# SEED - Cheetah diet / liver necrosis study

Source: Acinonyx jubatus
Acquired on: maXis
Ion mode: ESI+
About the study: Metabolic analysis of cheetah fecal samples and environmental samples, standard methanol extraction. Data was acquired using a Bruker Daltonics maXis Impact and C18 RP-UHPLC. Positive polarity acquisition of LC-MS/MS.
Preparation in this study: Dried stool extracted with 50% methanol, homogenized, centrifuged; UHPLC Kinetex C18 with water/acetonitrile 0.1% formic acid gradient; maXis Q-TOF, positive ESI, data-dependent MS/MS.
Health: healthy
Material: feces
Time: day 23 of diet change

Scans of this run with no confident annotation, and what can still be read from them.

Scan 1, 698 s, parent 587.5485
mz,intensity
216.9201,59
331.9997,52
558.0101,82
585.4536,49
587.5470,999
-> Likely inorganic or metal-containing ion. A better scan would help confirm this. Estimated probability 0.78.

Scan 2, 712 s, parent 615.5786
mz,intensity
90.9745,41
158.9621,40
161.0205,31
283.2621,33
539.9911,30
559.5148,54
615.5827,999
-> Composition C38H76N2NaO2+; not identified further. Another ion of the same compound would help confirm this.

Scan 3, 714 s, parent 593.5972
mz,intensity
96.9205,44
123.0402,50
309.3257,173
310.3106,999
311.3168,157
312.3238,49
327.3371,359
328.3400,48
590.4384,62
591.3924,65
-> [M+H]+ of C38H76N2O2; probably CCCCCCCCCCCCCCCCCC(=O)NCCNC(=O)CCCCCCCCCCCCCCCCC or a near isomer. Estimated probability 0.75.
Fragment ions: 309.3257 C20H41N2+ | 310.3106 C20H40NO+ | 312.3238 C20H42NO+ | 327.3371 C20H43N2O+
Candidates for C38H76N2O2 [M+H]+, with the chance of each: CCCCCCCCCCCCCCCCCC(=O)NCCNC(=O)CCCCCCCCCCCCCCCCC (75%) | not listed (25%)

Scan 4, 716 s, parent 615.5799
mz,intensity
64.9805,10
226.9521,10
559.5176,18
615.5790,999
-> Likely inorganic or metal-containing ion. A better scan would help confirm this. Estimated probability 0.78.

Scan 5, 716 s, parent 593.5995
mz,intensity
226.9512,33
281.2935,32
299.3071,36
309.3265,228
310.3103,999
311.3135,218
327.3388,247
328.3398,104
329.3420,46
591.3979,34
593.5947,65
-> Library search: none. Formula candidates: C38H77N2O2+ 0.48.

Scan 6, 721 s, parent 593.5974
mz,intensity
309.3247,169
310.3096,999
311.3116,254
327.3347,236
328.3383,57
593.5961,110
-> [M+H]+ of C38H76N2O2; probably CCCCCCCCCCCCCCCCCC(=O)NCCNC(=O)CCCCCCCCCCCCCCCCC or a near isomer. Estimated probability 0.75.
Fragment ions: 309.3247 C20H41N2+ | 310.3096 C20H40NO+ | 327.3347 C20H43N2O+ | 593.5961 C38H77N2O2+ precursor
Candidates for C38H76N2O2 [M+H]+, with the chance of each: CCCCCCCCCCCCCCCCCC(=O)NCCNC(=O)CCCCCCCCCCCCCCCCC (75%) | not listed (25%)

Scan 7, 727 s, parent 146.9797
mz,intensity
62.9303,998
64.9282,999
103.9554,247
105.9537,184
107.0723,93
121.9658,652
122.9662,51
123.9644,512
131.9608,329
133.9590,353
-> Likely inorganic or metal-containing ion. Estimated probability 0.80.

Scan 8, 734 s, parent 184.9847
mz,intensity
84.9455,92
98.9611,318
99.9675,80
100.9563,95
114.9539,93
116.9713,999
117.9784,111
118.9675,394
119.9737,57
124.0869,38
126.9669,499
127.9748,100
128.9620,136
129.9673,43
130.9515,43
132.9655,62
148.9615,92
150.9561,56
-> Likely inorganic or metal-containing ion. Estimated probability 0.80.

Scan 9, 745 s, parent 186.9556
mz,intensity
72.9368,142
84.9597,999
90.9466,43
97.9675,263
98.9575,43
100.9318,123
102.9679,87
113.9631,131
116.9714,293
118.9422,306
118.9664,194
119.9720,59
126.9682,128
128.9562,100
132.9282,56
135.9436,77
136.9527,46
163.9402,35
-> Likely inorganic or metal-containing ion. Estimated probability 0.80.
